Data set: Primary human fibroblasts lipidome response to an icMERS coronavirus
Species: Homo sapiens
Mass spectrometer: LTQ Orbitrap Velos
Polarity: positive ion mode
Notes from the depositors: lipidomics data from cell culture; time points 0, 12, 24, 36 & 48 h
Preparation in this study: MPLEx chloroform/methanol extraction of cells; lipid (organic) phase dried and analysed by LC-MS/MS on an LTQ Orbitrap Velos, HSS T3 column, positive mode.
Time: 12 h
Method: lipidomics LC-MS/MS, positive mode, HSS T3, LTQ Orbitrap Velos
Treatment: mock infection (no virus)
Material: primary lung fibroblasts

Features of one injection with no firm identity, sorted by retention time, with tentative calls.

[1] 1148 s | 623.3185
add_peak(176.9928, 212) (C3H7NaO5P+)
add_peak(184.0741, 89)
add_peak(203.0535, 196) (C6H12NaO6+)
add_peak(265.0090, 465) (C6H11NaO8P+)
add_peak(283.0195, 902) (C6H13NaO9P+)
add_peak(341.3059, 999) (C21H41O3+)
add_peak(357.0556, 111) (C9H19NaO11P+)
add_peak(443.2542, 486) (C21H41NaO6P+)
add_peak(461.2647, 289) (C21H43NaO7P+)
add_peak(623.3167, 247) (C27H53NaO12P+ precursor)
Assignment: Tentatively the lipid LPI 18:0 (C27H53O12P, [M+Na]+).

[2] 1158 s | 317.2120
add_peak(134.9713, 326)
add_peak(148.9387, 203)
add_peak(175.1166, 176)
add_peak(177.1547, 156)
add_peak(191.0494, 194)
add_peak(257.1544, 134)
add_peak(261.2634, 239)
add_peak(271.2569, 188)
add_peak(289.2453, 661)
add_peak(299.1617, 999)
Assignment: Ion formula C20H29O3+; adduct and structure open. A better scan would help confirm this. Much of the strong signal is not assigned to this ion.

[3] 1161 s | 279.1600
add_peak(95.0856, 165) (C7H11+)
add_peak(121.1016, 91) (C9H13+)
add_peak(135.1175, 116) (C10H15+)
add_peak(149.0237, 999) (C8H5O3+)
add_peak(149.1334, 100) (C11H17+)
add_peak(153.0909, 100) (C9H13O2+)
add_peak(177.1648, 98) (C13H21+)
add_peak(233.2255, 81)
add_peak(243.2103, 100)
add_peak(261.2243, 164)
Assignment: C16H23O4+; most likely C16H22O4 as [M+H]+. No structure assigned. Class: Benzene and substituted derivatives.
Candidates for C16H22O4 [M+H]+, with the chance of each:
  13% Dibutyl phthalate, CCCCOC(=O)c1ccccc1C(=O)OCCCC
  87% something else

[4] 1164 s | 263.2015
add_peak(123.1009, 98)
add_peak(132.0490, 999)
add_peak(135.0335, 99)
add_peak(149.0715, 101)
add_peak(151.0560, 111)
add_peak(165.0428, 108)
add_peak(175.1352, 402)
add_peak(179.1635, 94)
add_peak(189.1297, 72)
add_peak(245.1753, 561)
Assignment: Ion formula C17H27O2+; adduct and structure open. A better scan would help confirm this. Much of the strong signal is not assigned to this ion.

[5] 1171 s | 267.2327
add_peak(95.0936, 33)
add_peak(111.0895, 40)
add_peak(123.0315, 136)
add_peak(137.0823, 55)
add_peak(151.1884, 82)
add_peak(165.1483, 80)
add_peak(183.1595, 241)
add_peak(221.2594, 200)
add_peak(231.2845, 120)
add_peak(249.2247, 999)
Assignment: Ion formula C17H31O2+; adduct and structure open. A better scan would help confirm this.

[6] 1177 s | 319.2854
add_peak(123.1171, 163) (C9H15+)
add_peak(128.9538, 284)
add_peak(133.0862, 468)
add_peak(149.0605, 168)
add_peak(151.0968, 999) (C6H15O4+)
add_peak(165.0916, 158)
add_peak(179.0702, 128)
add_peak(201.1253, 123)
add_peak(234.9176, 103)
add_peak(301.2177, 194)
Assignment: C18H39O4+; most likely C18H38O4 as [M+H]+. No structure assigned.
Candidates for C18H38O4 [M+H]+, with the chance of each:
  30% Triethylene Glycol Monododecyl Ether, CCCCCCCCCCCCOCCOCCOCCO
  70% something else

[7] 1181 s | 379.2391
add_peak(109.1012, 192) (C8H13+)
add_peak(123.1169, 136) (C9H15+)
add_peak(135.1172, 58) (C10H15+)
add_peak(137.0970, 64) (C9H13O+)
add_peak(137.1327, 71) (C10H17+)
add_peak(151.1480, 91) (C11H19+)
add_peak(232.0765, 808)
add_peak(250.0870, 999) (C16H12NO2+)
add_peak(257.1550, 139) (C17H21O2+)
add_peak(361.3115, 264)
Assignment: [M+NH4]+ of C24H27NO2, probably Octocrylene, CCCCC(CC)COC(=O)C(C#N)=C(c1ccccc1)c1ccccc1. Class: Benzene and substituted derivatives.
Candidates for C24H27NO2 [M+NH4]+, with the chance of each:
  72% Octocrylene, CCCCC(CC)COC(=O)C(C#N)=C(c1ccccc1)c1ccccc1
  14% octan-2-yl 2-cyano-3,3-diphenylprop-2-enoate, CCCCCCC(C)OC(=O)C(C#N)=C(c1ccccc1)c1ccccc1
  3% octyl 2-cyano-3,3-diphenylprop-2-enoate, CCCCCCCCOC(=O)C(C#N)=C(c1ccccc1)c1ccccc1
  11% something else

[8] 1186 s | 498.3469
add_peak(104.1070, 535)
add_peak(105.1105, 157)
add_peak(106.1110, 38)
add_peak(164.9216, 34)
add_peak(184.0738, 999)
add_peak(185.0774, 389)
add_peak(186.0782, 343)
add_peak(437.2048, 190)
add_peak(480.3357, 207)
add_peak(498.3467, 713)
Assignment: Best ion formula, uncertain: C24H51NO7P+. The selected precursor is its M+2 isotope peak.

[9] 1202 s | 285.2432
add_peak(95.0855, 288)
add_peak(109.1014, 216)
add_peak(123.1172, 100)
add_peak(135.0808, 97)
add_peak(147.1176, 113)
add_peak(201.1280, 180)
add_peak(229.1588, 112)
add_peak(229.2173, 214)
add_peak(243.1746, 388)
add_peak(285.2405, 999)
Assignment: Low-mass fragments fit 123.1172 C9H15+, 109.1014 C8H13+, 95.0855 C7H11+.

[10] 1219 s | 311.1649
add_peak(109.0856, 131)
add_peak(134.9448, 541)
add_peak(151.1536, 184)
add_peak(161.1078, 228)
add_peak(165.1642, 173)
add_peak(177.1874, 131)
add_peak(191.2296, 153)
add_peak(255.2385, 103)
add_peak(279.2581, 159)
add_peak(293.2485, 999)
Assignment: Ion formula C20H23O3+; adduct and structure open. A better scan would help confirm this. Much of the strong signal is not assigned to this ion.

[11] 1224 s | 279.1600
add_peak(95.0852, 79) (C7H11+)
add_peak(109.1013, 223) (C8H13+)
add_peak(114.0988, 74)
add_peak(121.1020, 109) (C9H13+)
add_peak(123.1168, 199) (C9H15+)
add_peak(149.0238, 999) (C8H5O3+)
add_peak(166.0872, 77)
add_peak(191.1452, 75)
add_peak(261.2244, 151)
Assignment: C16H23O4+; most likely C16H22O4 as [M+H]+. No structure assigned. Class: Benzene and substituted derivatives.
Candidates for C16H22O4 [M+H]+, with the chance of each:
  30% Dibutyl phthalate, CCCCOC(=O)c1ccccc1C(=O)OCCCC
  7% Diisobutyl phthalate, CC(C)COC(=O)c1ccccc1C(=O)OCC(C)C
  5% MEHP, CCCCC(CC)COC(=O)c1ccccc1C(=O)O
  58% something else

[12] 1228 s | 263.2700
add_peak(95.0856, 83) (C7H11+)
add_peak(97.1012, 134) (C7H13+)
add_peak(123.1170, 102) (C9H15+)
add_peak(132.1386, 999) (C7H18NO+)
add_peak(135.0808, 198)
add_peak(151.0753, 66)
add_peak(161.0964, 399)
add_peak(163.1120, 80)
add_peak(245.1907, 77)
add_peak(245.2270, 139)
Assignment: Best ion formula, uncertain: C14H35N2O2+. The call may need more than this one scan.

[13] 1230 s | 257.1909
add_peak(147.1186, 6)
add_peak(173.0955, 6) (C12H13O+ (C6H12 lost))
add_peak(187.1117, 11) (C13H15O+ (C5H10 lost))
add_peak(187.1492, 6) (C14H19+ (C4H6O lost))
add_peak(200.1512, 6)
add_peak(201.1275, 15) (C14H17O+ (C4H8 lost))
add_peak(201.1656, 16)
add_peak(239.1808, 17) (C18H23+ (H2O lost))
add_peak(257.1907, 999) (C18H25O+ precursor)
Assignment: Ion formula C18H25O+; adduct and structure open.
Candidates, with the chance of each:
  30% Nandrolone, CC12CCC3C4CCC(=O)C=C4CCC3C1CCC2O as [M+H-H2O]+
  3% 5,5,8,8-tetramethyl-3,4,6,7-tetrahydro-2H-anthracen-1-one, CC1(C)CCC(C)(C)c2cc3c(cc21)CCCC3=O as [M+H]+
  67% something else

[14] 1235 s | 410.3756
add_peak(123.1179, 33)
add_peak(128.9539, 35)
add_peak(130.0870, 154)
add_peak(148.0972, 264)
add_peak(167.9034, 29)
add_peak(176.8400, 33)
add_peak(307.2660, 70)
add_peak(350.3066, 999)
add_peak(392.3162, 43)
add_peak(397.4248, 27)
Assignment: Formula candidates: C24H48N3O2+, score 0.09. Low-mass fragments fit 148.0972 C6H14NO3+, 130.0870 C6H12NO2+.

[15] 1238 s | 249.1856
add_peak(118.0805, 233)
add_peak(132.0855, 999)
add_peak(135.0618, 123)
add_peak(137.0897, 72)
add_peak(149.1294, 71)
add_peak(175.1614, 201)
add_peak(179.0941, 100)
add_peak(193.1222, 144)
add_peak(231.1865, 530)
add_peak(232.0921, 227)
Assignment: Ion formula C16H25O2+; adduct and structure open. A better scan would help confirm this. Much of the strong signal is not assigned to this ion.

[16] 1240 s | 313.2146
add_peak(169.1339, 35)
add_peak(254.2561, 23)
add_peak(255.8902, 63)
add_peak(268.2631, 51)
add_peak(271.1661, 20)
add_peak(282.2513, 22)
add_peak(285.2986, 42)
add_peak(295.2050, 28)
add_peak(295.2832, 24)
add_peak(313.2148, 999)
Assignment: Neutral losses: H2O to 295.2050.

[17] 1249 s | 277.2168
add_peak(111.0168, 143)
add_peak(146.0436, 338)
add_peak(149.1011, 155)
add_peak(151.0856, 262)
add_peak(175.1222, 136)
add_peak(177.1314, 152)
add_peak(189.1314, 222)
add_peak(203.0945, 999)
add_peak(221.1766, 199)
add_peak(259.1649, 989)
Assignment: Ion formula C18H29O2+; adduct and structure open. A better scan would help confirm this. Much of the strong signal is not assigned to this ion.

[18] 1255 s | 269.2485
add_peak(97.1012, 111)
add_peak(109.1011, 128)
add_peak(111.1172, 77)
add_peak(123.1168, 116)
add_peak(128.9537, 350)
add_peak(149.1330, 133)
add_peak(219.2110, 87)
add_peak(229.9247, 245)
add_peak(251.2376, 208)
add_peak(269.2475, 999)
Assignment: C17H33O2+; most likely C17H32O2 as [M+H]+. No structure assigned.

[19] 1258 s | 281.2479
add_peak(95.0854, 132) (C7H11+)
add_peak(109.1012, 125) (C8H13+)
add_peak(123.1171, 131) (C9H15+)
add_peak(137.1329, 87) (C10H17+)
add_peak(235.2426, 82) (C17H31+ (CH2O2 lost))
add_peak(245.2274, 103) (C18H29+ (2 H2O lost))
add_peak(246.2302, 180)
add_peak(263.2373, 190) (C18H31O+ (H2O lost))
add_peak(264.2408, 289)
add_peak(281.2480, 999) (C18H33O2+ precursor)
Assignment: Ion formula C18H33O2+; adduct and structure open.

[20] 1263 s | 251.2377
add_peak(109.1013, 132) (C8H13+)
add_peak(123.1171, 158) (C9H15+)
add_peak(125.0964, 85) (C8H13O+)
add_peak(137.1329, 104) (C10H17+)
add_peak(167.1435, 95) (C11H19O+ (C6H12 lost))
add_peak(223.9776, 106)
add_peak(233.0797, 281)
add_peak(233.2271, 197) (C17H29+ (H2O lost))
add_peak(241.9880, 368)
add_peak(251.2366, 999) (C17H31O+ precursor)
Assignment: Ion formula C17H31O+; adduct and structure open.

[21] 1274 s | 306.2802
add_peak(123.1171, 96) (C9H15+)
add_peak(127.1121, 102) (C8H15O+)
add_peak(141.1277, 162) (C9H17O+)
add_peak(152.1439, 211) (C10H18N+)
add_peak(166.1591, 149) (C11H20N+)
add_peak(180.1388, 110) (C11H18NO+)
add_peak(198.1486, 90)
add_peak(208.1701, 86) (C13H22NO+ (C7H14 lost))
add_peak(288.2687, 132) (C20H34N+ (H2O lost))
add_peak(306.2796, 999) (C20H36NO+ precursor)
Assignment: Best ion formula, uncertain: C20H36NO+. A better scan would help confirm this.

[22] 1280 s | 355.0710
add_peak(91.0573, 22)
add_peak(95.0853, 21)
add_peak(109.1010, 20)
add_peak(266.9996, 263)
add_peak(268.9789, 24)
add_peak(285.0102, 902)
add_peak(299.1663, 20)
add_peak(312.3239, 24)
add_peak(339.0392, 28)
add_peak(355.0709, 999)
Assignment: Reads as siloxane background ion.

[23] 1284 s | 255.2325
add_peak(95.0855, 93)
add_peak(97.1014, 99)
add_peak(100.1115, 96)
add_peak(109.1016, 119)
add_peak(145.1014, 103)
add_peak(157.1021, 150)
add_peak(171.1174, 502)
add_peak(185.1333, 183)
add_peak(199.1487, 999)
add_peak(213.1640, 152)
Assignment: C16H31O2+; most likely C16H30O2 as [M+H]+. No structure assigned.

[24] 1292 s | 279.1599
add_peak(109.1009, 120) (C8H13+)
add_peak(123.1174, 102) (C9H15+)
add_peak(130.9500, 58)
add_peak(149.0238, 999) (C8H5O3+)
add_peak(163.0402, 66) (C9H7O3+)
add_peak(163.1489, 91) (C12H19+)
add_peak(247.8514, 73)
add_peak(261.2225, 199)
Assignment: C16H23O4+; most likely C16H22O4 as [M+H]+. No structure assigned. Class: Benzene and substituted derivatives.
Candidates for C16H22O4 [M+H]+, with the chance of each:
  30% Dibutyl phthalate, CCCCOC(=O)c1ccccc1C(=O)OCCCC
  7% Diisobutyl phthalate, CC(C)COC(=O)c1ccccc1C(=O)OCC(C)C
  5% MEHP, CCCCC(CC)COC(=O)c1ccccc1C(=O)O
  58% something else

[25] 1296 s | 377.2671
add_peak(95.0857, 13) (C7H11+)
add_peak(123.0799, 16) (C8H11O+)
add_peak(128.9537, 29)
add_peak(133.0863, 64)
add_peak(177.1125, 15)
add_peak(195.1234, 25)
add_peak(265.1766, 36) (C14H26NaO3+)
add_peak(271.8603, 11)
add_peak(278.8026, 11)
add_peak(377.2670, 999) (C21H38NaO4+ precursor)
Assignment: Best ion formula, uncertain: C21H38NaO4+. A better scan would help confirm this.

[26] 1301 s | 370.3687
add_peak(106.0863, 156) (C4H12NO2+)
add_peak(135.0811, 10)
add_peak(174.1519, 5)
add_peak(195.0369, 12)
add_peak(204.0237, 5)
add_peak(309.2789, 35)
add_peak(352.3224, 28)
add_peak(370.3684, 999) (C23H48NO2+ precursor)
Assignment: Best ion formula, uncertain: C23H48NO2+.
Candidates, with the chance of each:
  13% 2-[2-hydroxyethyl-[(Z)-nonadec-10-en-2-yl]amino]ethanol, CCCCCCCCC=CCCCCCCCC(C)N(CCO)CCO as [M+H]+
  6% 18-cyclopentyloctadecanoic acid, O=C(O)CCCCCCCCCCCCCCCCCC1CCCC1 as [M+NH4]+
  4% 2-[2-hydroxyethyl(nonadec-1-enyl)amino]ethanol, CCCCCCCCCCCCCCCCCC=CN(CCO)CCO as [M+H]+
  77% something else

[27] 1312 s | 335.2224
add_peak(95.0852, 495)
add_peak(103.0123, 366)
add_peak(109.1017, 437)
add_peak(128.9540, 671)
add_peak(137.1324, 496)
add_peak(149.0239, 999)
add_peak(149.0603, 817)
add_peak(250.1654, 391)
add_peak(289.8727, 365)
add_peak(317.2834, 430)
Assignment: Ion formula C20H31O4+; adduct and structure open.

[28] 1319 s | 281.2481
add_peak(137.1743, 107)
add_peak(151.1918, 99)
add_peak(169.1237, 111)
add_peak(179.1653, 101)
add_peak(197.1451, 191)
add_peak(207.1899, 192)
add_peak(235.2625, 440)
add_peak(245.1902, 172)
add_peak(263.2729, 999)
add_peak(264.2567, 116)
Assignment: Ion formula C18H33O2+; adduct and structure open. A better scan would help confirm this. Much of the strong signal is not assigned to this ion.

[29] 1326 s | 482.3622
add_peak(104.1070, 999) (C5H14NO+)
add_peak(125.0000, 41) (C2H6O4P+)
add_peak(133.0864, 15)
add_peak(167.9805, 20)
add_peak(184.0739, 213) (C5H15NO4P+)
add_peak(421.2104, 51)
add_peak(482.3608, 542) (C24H53NO6P+ precursor)
Assignment: Likely the lipid LPC O-16:0 (C24H52NO6P, [M+H]+).

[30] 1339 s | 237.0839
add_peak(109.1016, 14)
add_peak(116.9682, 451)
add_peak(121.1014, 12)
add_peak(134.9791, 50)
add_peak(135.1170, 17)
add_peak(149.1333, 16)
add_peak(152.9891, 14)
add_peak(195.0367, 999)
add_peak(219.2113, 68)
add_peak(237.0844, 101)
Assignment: Probably not a sample metabolite as such: calcium adduct ion, CaC8H21O3S+.

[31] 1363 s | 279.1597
add_peak(94.0894, 78)
add_peak(107.0863, 99) (C8H11+)
add_peak(109.1014, 122) (C8H13+)
add_peak(149.0237, 999) (C8H5O3+)
add_peak(221.0513, 72)
add_peak(261.2209, 125)
Assignment: C16H23O4+; most likely C16H22O4 as [M+H]+. No structure assigned. Class: Benzene and substituted derivatives.
Candidates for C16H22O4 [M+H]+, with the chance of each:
  30% Dibutyl phthalate, CCCCOC(=O)c1ccccc1C(=O)OCCCC
  7% Diisobutyl phthalate, CC(C)COC(=O)c1ccccc1C(=O)OCC(C)C
  5% MEHP, CCCCC(CC)COC(=O)c1ccccc1C(=O)O
  58% something else

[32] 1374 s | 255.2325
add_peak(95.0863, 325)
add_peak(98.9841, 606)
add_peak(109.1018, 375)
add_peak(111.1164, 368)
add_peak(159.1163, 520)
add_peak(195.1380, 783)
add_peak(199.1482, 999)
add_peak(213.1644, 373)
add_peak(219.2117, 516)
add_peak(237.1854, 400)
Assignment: Best ion formula, uncertain: C16H31O2+.

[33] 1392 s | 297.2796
add_peak(95.0855, 208) (C7H11+)
add_peak(97.1012, 259) (C7H13+)
add_peak(111.1170, 193) (C8H15+)
add_peak(135.1172, 278) (C10H15+)
add_peak(149.1329, 264) (C11H17+)
add_peak(163.1485, 209) (C12H19+)
add_peak(177.1642, 191)
add_peak(247.2427, 999) (C18H31+ (CH6O2 lost))
add_peak(265.2530, 697) (C18H33O+ (CH4O lost))
add_peak(297.2781, 495) (C19H37O2+ precursor)
Assignment: C19H37O2+; most likely C19H36O2 as [M+H]+. No structure assigned. Class: Fatty Acyls.

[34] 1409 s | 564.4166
add_peak(340.2394, 30)
add_peak(396.3014, 124) (C25H38N3O+)
add_peak(406.2874, 17)
add_peak(424.2969, 385) (C26H38N3O2+)
add_peak(434.2804, 29)
add_peak(480.3595, 999) (C30H46N3O2+ (C5H8O lost))
add_peak(490.3419, 15)
add_peak(508.3547, 390) (C31H46N3O3+ (C4H8 lost))
add_peak(546.4083, 20)
add_peak(564.4172, 473) (C35H54N3O3+ precursor)
Assignment: Best ion formula, uncertain: C35H54N3O3+.
